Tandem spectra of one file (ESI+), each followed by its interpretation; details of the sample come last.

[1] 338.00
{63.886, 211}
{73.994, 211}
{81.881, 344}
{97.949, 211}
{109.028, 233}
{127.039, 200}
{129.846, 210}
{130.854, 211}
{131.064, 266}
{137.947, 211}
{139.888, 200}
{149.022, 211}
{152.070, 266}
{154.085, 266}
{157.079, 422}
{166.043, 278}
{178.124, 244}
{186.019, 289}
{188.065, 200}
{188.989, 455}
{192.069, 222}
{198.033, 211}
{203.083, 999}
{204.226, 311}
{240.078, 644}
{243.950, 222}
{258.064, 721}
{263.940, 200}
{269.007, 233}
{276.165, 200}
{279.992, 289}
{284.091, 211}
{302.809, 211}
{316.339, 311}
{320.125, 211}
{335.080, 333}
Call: No confident match or formula. Retention time: 4.4 min. CE 15.

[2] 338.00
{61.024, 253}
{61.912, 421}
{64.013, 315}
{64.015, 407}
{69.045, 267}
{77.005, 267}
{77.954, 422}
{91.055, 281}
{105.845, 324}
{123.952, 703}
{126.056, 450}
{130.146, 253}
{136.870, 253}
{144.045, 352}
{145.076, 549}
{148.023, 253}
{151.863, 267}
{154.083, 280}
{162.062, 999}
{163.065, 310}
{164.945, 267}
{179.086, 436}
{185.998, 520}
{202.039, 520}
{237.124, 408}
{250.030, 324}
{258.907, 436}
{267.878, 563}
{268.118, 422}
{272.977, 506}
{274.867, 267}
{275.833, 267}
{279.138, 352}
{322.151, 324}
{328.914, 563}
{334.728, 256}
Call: Unassigned. Retention time: 3.0 min. CE 15.

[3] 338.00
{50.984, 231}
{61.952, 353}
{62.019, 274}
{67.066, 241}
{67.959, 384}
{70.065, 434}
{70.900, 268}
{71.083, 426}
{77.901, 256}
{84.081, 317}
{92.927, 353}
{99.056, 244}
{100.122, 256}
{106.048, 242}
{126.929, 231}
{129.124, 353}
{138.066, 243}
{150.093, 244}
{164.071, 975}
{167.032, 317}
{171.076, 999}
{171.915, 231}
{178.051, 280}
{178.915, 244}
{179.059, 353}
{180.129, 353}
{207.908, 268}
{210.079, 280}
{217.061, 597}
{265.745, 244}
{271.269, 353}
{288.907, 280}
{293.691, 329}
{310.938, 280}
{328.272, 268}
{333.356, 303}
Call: Unassigned. Retention time: 1.4 min. CE 15.

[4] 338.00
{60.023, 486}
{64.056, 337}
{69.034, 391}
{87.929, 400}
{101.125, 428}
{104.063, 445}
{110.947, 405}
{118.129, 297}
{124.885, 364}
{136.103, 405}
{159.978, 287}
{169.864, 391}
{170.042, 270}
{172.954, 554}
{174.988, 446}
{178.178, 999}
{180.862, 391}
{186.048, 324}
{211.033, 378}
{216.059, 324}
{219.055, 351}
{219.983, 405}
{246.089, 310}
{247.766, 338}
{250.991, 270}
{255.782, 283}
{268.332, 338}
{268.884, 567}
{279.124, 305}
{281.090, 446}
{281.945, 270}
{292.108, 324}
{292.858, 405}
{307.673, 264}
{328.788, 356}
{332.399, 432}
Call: Not annotated. Retention time: 3.5 min. CE 15.

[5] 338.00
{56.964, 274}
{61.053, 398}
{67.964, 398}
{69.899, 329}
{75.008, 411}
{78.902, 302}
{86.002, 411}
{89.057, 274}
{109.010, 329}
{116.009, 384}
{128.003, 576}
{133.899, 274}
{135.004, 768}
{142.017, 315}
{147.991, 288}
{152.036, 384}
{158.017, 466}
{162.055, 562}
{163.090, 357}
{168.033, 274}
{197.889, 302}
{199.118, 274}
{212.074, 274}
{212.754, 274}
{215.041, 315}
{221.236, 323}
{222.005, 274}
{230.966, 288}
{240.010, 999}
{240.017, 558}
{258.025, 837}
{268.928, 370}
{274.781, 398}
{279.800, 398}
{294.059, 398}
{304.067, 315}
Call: Not annotated. Retention time: 3.3 min. CE 15.

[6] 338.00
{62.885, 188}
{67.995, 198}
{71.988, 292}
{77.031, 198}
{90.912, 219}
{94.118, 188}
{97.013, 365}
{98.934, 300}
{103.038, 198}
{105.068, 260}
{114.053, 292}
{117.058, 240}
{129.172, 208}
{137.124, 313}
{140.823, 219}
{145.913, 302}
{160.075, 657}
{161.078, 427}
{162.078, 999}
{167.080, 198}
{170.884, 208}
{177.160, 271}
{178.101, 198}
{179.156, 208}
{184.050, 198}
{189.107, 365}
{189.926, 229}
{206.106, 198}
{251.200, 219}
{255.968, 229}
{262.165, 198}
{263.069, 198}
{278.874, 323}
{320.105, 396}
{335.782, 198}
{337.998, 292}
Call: Unassigned. Retention time: 2.0 min. CE 15.

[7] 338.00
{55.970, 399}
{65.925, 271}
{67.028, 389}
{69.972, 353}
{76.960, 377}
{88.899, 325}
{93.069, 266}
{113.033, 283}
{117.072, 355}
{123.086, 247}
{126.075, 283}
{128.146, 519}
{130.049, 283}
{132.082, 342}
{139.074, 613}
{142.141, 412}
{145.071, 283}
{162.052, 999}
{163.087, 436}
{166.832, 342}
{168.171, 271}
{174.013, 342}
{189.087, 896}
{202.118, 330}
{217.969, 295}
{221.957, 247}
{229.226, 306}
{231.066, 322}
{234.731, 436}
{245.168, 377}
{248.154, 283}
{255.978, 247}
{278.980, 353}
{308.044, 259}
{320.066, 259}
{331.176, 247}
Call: No annotation. Retention time: 5.3 min. CE 15.

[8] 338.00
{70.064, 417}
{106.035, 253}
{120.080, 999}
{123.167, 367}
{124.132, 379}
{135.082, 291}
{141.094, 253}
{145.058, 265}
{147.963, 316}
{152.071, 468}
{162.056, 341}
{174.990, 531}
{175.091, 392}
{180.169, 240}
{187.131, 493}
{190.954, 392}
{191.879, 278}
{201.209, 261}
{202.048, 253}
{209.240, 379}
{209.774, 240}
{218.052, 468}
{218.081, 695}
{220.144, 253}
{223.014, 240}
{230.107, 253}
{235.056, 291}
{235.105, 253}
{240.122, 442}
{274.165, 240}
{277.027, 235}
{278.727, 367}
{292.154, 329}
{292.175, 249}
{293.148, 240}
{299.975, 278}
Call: Unassigned. Retention time: 5.5 min. CE 15.

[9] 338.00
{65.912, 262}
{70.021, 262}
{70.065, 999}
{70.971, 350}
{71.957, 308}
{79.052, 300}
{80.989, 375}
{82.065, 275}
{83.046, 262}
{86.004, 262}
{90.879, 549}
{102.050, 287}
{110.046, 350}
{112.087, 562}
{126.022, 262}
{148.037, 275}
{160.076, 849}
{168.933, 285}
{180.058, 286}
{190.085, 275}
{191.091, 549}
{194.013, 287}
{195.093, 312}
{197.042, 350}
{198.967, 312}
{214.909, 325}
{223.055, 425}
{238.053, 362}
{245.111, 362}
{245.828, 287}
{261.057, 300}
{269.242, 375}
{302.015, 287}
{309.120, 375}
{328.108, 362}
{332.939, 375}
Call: Unknown. Retention time: 4.8 min. CE 15.

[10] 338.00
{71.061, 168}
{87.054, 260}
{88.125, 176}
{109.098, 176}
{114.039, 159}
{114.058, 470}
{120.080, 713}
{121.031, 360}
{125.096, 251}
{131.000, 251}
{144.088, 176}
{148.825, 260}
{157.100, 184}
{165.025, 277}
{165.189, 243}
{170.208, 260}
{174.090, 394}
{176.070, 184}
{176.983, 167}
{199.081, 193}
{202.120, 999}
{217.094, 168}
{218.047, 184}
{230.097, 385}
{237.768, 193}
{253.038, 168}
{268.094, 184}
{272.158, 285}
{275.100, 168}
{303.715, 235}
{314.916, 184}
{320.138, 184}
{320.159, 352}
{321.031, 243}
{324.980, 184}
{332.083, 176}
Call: Unassigned. Retention time: 5.6 min. CE 15.

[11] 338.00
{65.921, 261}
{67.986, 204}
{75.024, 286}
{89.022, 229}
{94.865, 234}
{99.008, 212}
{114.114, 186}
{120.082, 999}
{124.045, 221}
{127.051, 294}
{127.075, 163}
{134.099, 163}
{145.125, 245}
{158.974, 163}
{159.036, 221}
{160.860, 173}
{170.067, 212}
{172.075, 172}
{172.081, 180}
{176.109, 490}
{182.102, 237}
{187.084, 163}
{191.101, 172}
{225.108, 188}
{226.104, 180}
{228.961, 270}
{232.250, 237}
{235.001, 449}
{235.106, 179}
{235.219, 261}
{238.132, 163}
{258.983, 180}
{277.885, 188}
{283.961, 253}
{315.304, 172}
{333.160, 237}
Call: Not annotated. Retention time: 5.6 min. CE 15.

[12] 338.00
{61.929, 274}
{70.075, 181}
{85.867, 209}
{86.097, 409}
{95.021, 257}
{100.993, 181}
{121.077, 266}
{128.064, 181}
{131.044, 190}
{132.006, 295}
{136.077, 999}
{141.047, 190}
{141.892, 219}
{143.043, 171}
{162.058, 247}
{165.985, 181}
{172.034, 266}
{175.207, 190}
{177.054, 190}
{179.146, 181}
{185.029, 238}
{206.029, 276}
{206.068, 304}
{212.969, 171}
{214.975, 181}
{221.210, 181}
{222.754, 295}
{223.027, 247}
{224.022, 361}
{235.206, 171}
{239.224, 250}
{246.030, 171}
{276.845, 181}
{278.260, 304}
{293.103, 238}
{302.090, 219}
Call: Not annotated. Retention time: 4.1 min. CE 15.

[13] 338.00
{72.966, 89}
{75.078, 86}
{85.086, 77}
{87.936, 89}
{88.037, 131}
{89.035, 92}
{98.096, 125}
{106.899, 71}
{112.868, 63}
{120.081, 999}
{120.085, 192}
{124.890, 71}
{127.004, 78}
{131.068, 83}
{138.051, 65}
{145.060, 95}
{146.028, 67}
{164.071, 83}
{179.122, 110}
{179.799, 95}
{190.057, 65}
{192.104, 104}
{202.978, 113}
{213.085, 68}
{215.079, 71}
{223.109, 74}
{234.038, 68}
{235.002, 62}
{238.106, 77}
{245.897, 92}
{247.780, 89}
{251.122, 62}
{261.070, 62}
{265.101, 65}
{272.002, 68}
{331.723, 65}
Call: Unknown. Retention time: 5.7 min. CE 15.

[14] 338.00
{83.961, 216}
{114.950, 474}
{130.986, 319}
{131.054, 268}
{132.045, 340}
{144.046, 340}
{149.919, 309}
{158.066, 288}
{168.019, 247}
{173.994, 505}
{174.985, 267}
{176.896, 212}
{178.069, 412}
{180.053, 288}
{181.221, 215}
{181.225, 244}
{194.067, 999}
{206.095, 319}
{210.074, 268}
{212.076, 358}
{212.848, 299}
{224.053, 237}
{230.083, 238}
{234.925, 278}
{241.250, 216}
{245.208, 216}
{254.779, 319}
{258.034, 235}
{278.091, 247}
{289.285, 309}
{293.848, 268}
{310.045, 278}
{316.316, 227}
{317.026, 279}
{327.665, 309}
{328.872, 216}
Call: No confident match or formula. Retention time: 3.2 min. CE 15.

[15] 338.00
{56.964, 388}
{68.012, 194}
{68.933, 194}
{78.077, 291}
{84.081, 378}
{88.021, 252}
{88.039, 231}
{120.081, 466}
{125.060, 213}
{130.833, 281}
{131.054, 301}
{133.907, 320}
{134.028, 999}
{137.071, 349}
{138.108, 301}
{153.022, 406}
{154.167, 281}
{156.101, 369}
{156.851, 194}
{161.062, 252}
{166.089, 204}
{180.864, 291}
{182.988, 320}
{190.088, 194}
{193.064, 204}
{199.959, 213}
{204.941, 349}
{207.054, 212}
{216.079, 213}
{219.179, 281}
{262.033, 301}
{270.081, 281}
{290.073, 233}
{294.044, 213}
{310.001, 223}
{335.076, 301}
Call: Unassigned. Retention time: 5.0 min. CE 15.

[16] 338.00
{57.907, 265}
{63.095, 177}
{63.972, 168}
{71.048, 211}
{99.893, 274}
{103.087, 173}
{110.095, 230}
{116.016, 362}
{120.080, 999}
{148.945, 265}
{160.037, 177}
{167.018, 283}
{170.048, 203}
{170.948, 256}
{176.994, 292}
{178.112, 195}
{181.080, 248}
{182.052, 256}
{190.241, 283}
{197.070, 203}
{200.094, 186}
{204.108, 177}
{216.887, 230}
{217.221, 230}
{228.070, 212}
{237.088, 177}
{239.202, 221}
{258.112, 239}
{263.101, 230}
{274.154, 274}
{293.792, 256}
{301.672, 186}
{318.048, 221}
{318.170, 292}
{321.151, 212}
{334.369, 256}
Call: Unassigned. Retention time: 5.5 min. CE 15.

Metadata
Acquired on: Waters SYNAPT G2-S
